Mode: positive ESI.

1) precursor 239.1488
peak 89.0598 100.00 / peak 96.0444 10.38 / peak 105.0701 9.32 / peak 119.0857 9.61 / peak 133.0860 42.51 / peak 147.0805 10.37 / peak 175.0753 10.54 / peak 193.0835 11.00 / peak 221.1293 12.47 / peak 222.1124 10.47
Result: Fragments with one fitting formula: 133.0860 C6H13O3+, 96.0444 C5H6NO+, 89.0598 C4H9O2+. Tentative formulas, best first: C10H23O6+, score 0.33. Retention time: 3.1 min.

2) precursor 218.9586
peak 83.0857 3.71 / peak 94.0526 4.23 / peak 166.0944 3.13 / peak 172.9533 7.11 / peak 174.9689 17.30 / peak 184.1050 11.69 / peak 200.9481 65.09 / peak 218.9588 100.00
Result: Precursor loses H2O to 200.9481, CO2 to 174.9689, CH2O2 to 172.9533. Retention time: 3.4 min.

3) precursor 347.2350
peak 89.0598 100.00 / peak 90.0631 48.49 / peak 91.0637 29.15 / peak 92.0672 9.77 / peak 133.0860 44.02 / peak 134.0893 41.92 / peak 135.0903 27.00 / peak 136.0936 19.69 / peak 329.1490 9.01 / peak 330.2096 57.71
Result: Precursor loses NH3 to 330.2096. Fragments with one fitting formula: 133.0860 C6H13O3+, 89.0598 C4H9O2+. Retention time: 3.4 min.

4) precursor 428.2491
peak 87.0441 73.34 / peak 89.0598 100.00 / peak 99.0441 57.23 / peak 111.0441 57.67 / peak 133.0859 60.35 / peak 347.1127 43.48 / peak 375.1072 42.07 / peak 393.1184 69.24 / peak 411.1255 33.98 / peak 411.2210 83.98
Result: Likely formula C18H34O10 ([M+NH4]+, ion C18H38NO10+). Retention time: 3.6 min.

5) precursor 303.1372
peak 88.0217 5.12 (C3H6NS+) / peak 99.0554 9.57 (C4H7N2O+) / peak 142.0865 7.97 (C7H12NO2+) / peak 159.0588 20.23 (C6H11N2OS+) / peak 175.0535 5.01 (C6H11N2O2S+) / peak 184.0970 7.78 (C9H14NO3+) / peak 201.0695 5.16 (C8H13N2O2S+) / peak 214.1437 9.53 (C11H20NO3+ loss of C2H3NOS) / peak 285.1226 4.98 / peak 303.1376 100.00 (precursor)
Result: Likely formula C13H22N2O4S ([M+H]+, ion C13H23N2O4S+). This scan alone may not settle the call. (p = 0.71). Retention time: 3.9 min.

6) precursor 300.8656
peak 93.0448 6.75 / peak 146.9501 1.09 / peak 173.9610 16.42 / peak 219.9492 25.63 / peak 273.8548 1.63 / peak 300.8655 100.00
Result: Likely inorganic or metal-containing ion. (p = 0.65). Retention time: 5.3 min.

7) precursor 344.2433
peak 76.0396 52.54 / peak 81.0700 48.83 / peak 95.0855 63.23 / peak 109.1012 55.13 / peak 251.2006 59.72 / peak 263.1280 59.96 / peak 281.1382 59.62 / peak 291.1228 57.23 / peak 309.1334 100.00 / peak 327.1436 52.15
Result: Tentative composition C18H34NO5+. This ion alone may not settle the call. Retention time: 5.5 min.

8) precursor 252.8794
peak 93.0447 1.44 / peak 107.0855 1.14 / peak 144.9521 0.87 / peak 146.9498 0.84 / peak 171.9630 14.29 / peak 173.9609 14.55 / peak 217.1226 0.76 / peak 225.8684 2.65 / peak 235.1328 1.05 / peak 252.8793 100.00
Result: Likely inorganic or metal-containing ion. This scan alone may not settle the call. (p = 0.78). Retention time: 5.8 min.

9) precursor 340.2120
peak 95.0856 39.04 (C7H11+) / peak 151.0754 32.40 (C9H11O2+) / peak 173.1326 37.74 (C13H17+) / peak 247.1694 65.58 (C16H23O2+ loss of C2H7NO3) / peak 259.1340 62.60 / peak 277.1436 60.64 (C16H21O4+ loss of C2H9NO) / peak 287.1289 38.82 / peak 305.1395 95.07 / peak 305.1755 43.31 (C18H25O4+ loss of H2O + NH3) / peak 323.1500 100.00
Result: Tentative composition C18H30NO5+. (p = 0.63). Retention time: 6.0 min.

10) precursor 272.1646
peak 88.0758 13.87 (C4H10NO+) / peak 167.0857 100.00 (C13H11+) / peak 237.1125 4.39 / peak 237.1486 5.19
Result: Likely Diphenhydramine-N-oxide, C[N+](C)([O-])CCOC(c1ccccc1)c1ccccc1 (C17H21NO2, [M+H]+). Class: Benzene and substituted derivatives. (p = 0.88). Retention time: 6.7 min.
Structure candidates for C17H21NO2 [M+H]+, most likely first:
- Diphenhydramine-N-oxide, C[N+](C)([O-])CCOC(c1ccccc1)c1ccccc1: 0.88
- none of these: 0.12

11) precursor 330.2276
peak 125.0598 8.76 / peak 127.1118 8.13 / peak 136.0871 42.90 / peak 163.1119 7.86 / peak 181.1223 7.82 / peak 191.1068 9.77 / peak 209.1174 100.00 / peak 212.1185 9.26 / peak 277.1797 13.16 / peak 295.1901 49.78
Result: Likely formula C17H28O5 ([M+NH4]+, ion C17H32NO5+). Retention time: 6.9 min.

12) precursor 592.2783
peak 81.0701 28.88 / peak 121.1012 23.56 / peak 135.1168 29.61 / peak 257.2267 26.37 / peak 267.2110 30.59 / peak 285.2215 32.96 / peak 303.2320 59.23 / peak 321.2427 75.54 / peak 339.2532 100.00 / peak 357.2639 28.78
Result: Fragments with one fitting formula: 135.1168 C10H15+, 121.1012 C9H13+, 81.0701 C6H9+. Tentative formulas, best first: C27H46NO11S+, score 0.19. Retention time: 7.0 min.

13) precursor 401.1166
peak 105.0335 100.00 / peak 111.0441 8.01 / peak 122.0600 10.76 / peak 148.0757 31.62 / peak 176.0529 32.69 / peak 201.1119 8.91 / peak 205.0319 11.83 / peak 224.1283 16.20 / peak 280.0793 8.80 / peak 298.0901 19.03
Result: Tentative formulas, best first: C20H21N2O5S+, score 0.76; C14H22N2NaO10+, score 0.13. Top candidate: [M+H]+ of C20H20N2O5S. If C20H21N2O5S+: fragments: 298.0901 C17H16NO2S+, 280.0793 C17H14NOS+, 205.0319 C11H9O2S+, 176.0529 C10H10NS+, 148.0757 C9H10NO+, 122.0600 C7H8NO+, 111.0441 C6H7O2+, 105.0335 C7H5O+. Retention time: 7.3 min.

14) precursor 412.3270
peak 83.0857 45.14 (C6H11+) / peak 89.0598 100.00 (C4H9O2+) / peak 97.1013 18.48 (C7H13+) / peak 133.0860 83.89 (C6H13O3+) / peak 239.1489 71.73 (C10H23O6+) / peak 331.1910 13.02 / peak 359.1856 14.28 / peak 377.1578 13.95 / peak 377.1958 22.72 / peak 377.2889 23.11 (C20H41O6+ loss of H2O + NH3)
Result: Likely formula C20H42O7 ([M+NH4]+, ion C20H46NO7+). Class: Organooxygen compounds. This scan alone may not settle the call. (p = 0.91). Retention time: 7.7 min.
Structure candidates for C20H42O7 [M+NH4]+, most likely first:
- OCCCCCCCCCCOCCOCCOCCOCCOCCO (in silico): 0.08
- CCCCCCCCC(O)COCCOCCOCCOCCOCCO: 0.06
- none of these: 0.86

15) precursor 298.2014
peak 76.0396 82.47 (C2H6NO2+) / peak 81.0701 38.65 (C6H9+) / peak 93.0699 34.23 (C7H9+) / peak 95.0855 57.57 (C7H11+) / peak 107.0855 48.71 (C8H11+) / peak 121.1012 58.50 (C9H13+) / peak 145.1012 37.52 (C11H13+) / peak 147.1168 45.36 (C11H15+) / peak 187.1481 100.00 (C14H19+) / peak 205.1587 47.56 (C14H21O+ loss of C2H7NO3)
Result: Tentatively the lipid FA 14:2;O amide of glycine (C16H27NO4, [M+H]+). (p = 0.54). Retention time: 7.8 min.

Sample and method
Source given for the study: environmental samples
Mass spectrometer: Q Exactive
Study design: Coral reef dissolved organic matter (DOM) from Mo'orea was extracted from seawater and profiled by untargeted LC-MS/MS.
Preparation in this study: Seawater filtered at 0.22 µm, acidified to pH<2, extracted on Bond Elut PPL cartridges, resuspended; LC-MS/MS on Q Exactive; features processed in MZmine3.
Material: seawater DOM (PPL extract)
Setting: coral reef, Mo'orea
Method: Q Exactive LC-MS/MS, PPL extract
Title: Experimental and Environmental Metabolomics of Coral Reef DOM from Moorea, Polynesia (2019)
